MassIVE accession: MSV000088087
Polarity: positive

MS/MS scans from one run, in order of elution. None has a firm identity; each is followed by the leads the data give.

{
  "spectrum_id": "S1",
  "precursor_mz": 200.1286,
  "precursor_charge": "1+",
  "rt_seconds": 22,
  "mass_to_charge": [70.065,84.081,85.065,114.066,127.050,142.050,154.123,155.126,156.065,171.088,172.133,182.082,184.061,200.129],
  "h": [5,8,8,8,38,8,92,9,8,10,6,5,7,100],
  "ion": ["C4H8N+ (loss of C6H10O3)","C5H10N+ (loss of C5H8O3)","C5H9O+ (loss of C5H9NO2)","","","C6H8NO3+ (loss of C4H10)","C9H16NO+ (loss of CH2O2)","","C7H10NO3+ (loss of C3H8)","","C9H18NO2+ (loss of CO)","","","precursor"]
}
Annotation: C10H18NO3+; most likely C10H17NO3 as [M+H]+. No structure assigned.

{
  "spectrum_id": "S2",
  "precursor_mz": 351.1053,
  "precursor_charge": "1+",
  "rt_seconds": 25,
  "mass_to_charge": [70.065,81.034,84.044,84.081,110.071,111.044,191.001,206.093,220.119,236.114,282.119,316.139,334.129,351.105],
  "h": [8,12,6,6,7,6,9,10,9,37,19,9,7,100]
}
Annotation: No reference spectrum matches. No confident formula. Small ions: 111.044 C6H7O2+, 110.071 C5H8N3+, 84.081 C5H10N+, 84.044 C4H6NO+, 81.034 C5H5O+, 70.065 C4H8N+.

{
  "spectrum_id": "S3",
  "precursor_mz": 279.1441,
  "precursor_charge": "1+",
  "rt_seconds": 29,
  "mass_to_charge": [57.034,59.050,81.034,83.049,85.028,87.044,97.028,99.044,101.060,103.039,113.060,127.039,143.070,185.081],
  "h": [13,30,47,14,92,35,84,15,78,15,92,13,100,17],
  "ion": ["C3H5O+","C3H7O+","C5H5O+ (loss of C7H18O6)","C5H7O+ (loss of C7H16O6)","C4H5O2+ (loss of C8H18O5)","C4H7O2+ (loss of C8H16O5)","C5H5O2+ (loss of C7H18O5)","C5H7O2+ (loss of C7H16O5)","C5H9O2+ (loss of C7H14O5)","C4H7O3+ (loss of C8H16O4)","C6H9O2+ (loss of C6H14O5)","C6H7O3+ (loss of C6H16O4)","C7H11O3+ (loss of C5H12O4)","C9H13O4+ (loss of C3H10O3)"]
}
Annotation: Best ion formula, uncertain: C12H23O7+. This ion alone may not settle the call.

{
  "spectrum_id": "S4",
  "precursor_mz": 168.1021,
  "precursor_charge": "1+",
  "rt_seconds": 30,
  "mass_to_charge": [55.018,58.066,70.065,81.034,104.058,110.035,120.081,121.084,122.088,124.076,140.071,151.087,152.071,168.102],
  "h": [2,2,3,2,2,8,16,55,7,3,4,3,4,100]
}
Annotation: Best ion formula, uncertain: C9H14NO2+. A better scan would help confirm this.

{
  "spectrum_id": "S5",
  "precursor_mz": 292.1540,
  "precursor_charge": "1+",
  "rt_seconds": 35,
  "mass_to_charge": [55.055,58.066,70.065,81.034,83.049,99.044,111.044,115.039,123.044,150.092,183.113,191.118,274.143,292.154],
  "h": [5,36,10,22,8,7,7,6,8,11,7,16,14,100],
  "ion": ["C4H7+","C3H8N+","C4H8N+","C5H5O+","C5H7O+","C5H7O2+ (loss of C11H15NO2)","C6H7O2+ (loss of C10H15NO2)","C5H7O3+ (loss of C11H15NO)","C7H7O2+ (loss of C9H15NO2)","C9H12NO+ (loss of C7H10O3)","","","C16H20NO3+ (loss of H2O)","precursor"]
}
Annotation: Best ion formula, uncertain: C16H22NO4+.

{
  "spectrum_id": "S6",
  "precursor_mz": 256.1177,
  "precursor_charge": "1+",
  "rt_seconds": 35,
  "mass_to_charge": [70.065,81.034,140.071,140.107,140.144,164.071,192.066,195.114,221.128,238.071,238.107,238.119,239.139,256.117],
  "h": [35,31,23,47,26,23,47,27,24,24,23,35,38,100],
  "ion": ["C4H8N+ (loss of C8H10O5)","C5H5O+ (loss of C7H13NO4)","C7H10NO2+ (loss of C5H8O3)","C8H14NO+ (loss of C4H4O4)","C9H18N+ (loss of C3O5)","C9H10NO2+ (loss of C3H8O3)","C10H10NO3+ (loss of C2H8O2)","","","","C12H16NO4+ (loss of H2O)","","","precursor"]
}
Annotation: Best ion formula, uncertain: C12H18NO5+.

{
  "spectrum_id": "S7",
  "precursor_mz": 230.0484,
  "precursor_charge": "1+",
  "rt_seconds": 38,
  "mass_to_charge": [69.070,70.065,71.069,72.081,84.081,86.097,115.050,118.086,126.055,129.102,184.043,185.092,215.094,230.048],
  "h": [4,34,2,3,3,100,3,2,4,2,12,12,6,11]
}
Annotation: The ion is C9H12NO4S+. A better scan would help confirm this.

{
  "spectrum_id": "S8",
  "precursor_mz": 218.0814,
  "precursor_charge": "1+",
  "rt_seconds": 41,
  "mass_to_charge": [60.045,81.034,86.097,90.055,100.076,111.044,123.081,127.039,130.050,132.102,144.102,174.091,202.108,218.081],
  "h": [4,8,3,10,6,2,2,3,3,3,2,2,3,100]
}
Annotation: Best ion formula, uncertain: C12H12NO3+. This ion alone may not settle the call.
